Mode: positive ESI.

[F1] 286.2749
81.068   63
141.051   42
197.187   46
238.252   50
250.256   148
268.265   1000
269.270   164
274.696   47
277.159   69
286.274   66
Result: Composition C17H36NO2+; not identified further. This scan alone may not settle the call. Retention time: 403 s.

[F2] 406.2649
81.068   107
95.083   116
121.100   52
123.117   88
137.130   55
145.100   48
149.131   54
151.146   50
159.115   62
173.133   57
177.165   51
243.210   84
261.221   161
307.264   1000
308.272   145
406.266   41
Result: By mass alone: 173.133 C13H17+, 123.117 C9H15+. No confident formula. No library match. Retention time: 404 s.

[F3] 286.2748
81.066   43
86.056   41
95.086   64 C7H11+
127.070   43
130.854   43
198.202   49
217.086   51
235.168   41
238.257   88
240.265   116
243.110   48
246.139   49
249.185   41
250.258   105
253.110   45
265.144   45
268.014   44
268.264   1000 C17H34NO+
269.264   128
270.280   266
279.233   40
284.276   45
286.274   128 precursor
Result: Ion C17H36NO2+, likely [M+H]+ of C17H35NO2; structure open. (p = 0.71). Retention time: 405 s.

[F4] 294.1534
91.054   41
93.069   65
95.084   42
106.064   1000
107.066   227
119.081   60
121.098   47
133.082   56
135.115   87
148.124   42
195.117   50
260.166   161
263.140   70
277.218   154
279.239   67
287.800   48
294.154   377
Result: Mass differences fit H2S to 260.166. By mass alone: 119.081 C4H11N2O2+, 93.069 C7H9+. No confident formula. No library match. Retention time: 405 s.

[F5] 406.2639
81.068   162
95.084   75
109.101   91 C8H13+
123.117   85 C9H15+
131.084   60 C10H11+
135.116   49 C10H15+
151.147   59
261.223   110 C15H33OS+
279.229   42
307.264   1000 C20H35O2+
308.263   68
404.235   41
Result: Best ion formula, uncertain: C20H40NO5S+. Another ion of the same compound would help confirm this. (p = 0.68). Retention time: 405 s.

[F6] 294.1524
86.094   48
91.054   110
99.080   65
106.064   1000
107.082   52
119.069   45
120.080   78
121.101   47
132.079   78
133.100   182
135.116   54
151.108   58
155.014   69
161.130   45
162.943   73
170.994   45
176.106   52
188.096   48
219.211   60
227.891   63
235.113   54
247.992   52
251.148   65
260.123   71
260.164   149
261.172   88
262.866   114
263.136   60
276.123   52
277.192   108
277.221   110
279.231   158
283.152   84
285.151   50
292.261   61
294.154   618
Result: Mass differences fit H2S to 260.164. By mass alone: 151.108 C5H15N2O3+, 135.116 C10H15+, 120.080 C8H10N+, 107.082 C3H11N2O2+, 106.064 C7H8N+, 99.080 C6H11O+, 91.054 C7H7+. Tentative formulas, best first: C16H24NO2S+ 0.50. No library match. Retention time: 406 s.

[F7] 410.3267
247.172   53
275.200   40
339.269   86
355.268   94
357.279   1000 C24H37O2+
358.282   237
373.275   58
375.288   115 C24H39O3+
408.311   87
410.326   80 precursor
Result: Likely ChenoDeoxyCholic acid, CC(CCC(=O)O)C1CCC2C3C(O)CC4CC(O)CCC4(C)C3CCC12C or a close isomer (C24H40O4, [M+NH4]+). Class: Steroids and steroid derivatives. (p = 0.84). Retention time: 411 s.
Possible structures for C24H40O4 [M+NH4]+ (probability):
  30% Deoxycholic acid, CC(CCC(=O)O)C1CCC2C3CCC4CC(O)CCC4(C)C3CC(O)C12C
  9% ChenoDeoxyCholic acid, CC(CCC(=O)O)C1CCC2C3C(O)CC4CC(O)CCC4(C)C3CCC12C
  9% Hyodeoxycholic acid, CC(CCC(=O)O)C1CCC2C3CC(O)C4CC(O)CCC4(C)C3CCC12C
  5% CC(CCC(=O)O)C1CCC2C3CCC4CC(O)CCC4(C)C3C(O)CC12C
  47% none of these

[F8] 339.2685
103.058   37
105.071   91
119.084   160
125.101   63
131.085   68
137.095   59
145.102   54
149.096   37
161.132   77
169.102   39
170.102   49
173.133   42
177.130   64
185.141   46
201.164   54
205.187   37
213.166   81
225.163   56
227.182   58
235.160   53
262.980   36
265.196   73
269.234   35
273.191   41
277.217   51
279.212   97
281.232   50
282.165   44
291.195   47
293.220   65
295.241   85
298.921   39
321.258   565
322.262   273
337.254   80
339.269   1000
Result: Best ion formula, uncertain: C24H35O+. Retention time: 413 s.

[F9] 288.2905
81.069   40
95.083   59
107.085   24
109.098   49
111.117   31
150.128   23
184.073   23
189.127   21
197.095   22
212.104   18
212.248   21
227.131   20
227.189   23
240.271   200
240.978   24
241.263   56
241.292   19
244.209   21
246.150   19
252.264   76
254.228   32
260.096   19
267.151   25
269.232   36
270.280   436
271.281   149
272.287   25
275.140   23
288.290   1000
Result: Composition C17H38NO2+; not identified further. Retention time: 414 s.

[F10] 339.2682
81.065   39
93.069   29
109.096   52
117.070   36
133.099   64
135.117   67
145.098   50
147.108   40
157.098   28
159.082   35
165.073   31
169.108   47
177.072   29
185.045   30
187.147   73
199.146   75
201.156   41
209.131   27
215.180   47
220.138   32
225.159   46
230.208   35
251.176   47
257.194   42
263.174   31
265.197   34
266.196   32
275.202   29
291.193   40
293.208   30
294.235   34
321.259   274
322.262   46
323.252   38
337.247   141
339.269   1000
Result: Best ion formula, uncertain: C24H35O+. This scan alone may not settle the call. Retention time: 414 s.

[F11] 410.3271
81.068   48
133.101   46 C10H13+
135.117   56 C10H15+
147.115   71
149.132   55 C11H17+
238.254   59
247.167   56
329.245   110
330.251   46
337.252   100
355.264   258
356.266   52
357.278   1000 C24H37O2+
358.282   249
373.276   217
375.289   68 C24H39O3+
408.247   55
408.311   142
410.322   77 precursor
Result: Composition C24H44NO4+; not identified further. Class: Steroids and steroid derivatives. This scan alone may not settle the call. (p = 0.95). Retention time: 415 s.

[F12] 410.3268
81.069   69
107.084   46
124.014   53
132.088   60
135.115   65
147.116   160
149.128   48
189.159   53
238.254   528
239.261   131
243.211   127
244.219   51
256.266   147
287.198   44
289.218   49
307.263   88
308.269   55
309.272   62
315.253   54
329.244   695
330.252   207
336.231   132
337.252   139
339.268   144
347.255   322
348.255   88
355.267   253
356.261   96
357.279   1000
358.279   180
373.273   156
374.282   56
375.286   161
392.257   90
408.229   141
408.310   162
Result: Composition C24H44NO4+; not identified further. Retention time: 416 s.

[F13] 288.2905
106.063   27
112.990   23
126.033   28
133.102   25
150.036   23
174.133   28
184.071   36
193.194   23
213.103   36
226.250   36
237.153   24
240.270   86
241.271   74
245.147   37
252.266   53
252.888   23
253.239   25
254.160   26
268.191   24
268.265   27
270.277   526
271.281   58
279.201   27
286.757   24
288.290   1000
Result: Composition C17H38NO2+; not identified further. Retention time: 417 s.

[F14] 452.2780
86.094   47
95.084   71
104.105   326
184.073   183 C5H15NO4P+
216.061   40
280.266   92
307.266   50
311.258   1000 C19H35O3+
312.262   203
391.223   75 C19H36O6P+
433.322   44
434.270   277
435.264   53
450.295   43
450.329   48
452.278   992 precursor
Result: Composition C21H43NO7P+; not identified further. Class: Glycerophospholipids. This scan alone may not settle the call. (p = 0.96). Retention time: 418 s.

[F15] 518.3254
104.105   167
124.998   70
184.073   824 C5H15NO4P+
185.074   64
252.270   45
264.269   142 C18H34N+
265.271   39
500.317   68
501.300   135
516.313   39
518.324   1000 precursor
Result: Ion C26H49NO7P+, likely [M+H]+ of C26H48NO7P; structure open. Class: Glycerophospholipids. This scan alone may not settle the call. (p = 0.76). Retention time: 418 s.

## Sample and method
Species: Mus musculus
Acquired on: maXis
Preparation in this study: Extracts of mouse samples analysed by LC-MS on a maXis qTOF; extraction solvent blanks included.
Genotype: Iga knockout
Model: MUP-uPA
Study: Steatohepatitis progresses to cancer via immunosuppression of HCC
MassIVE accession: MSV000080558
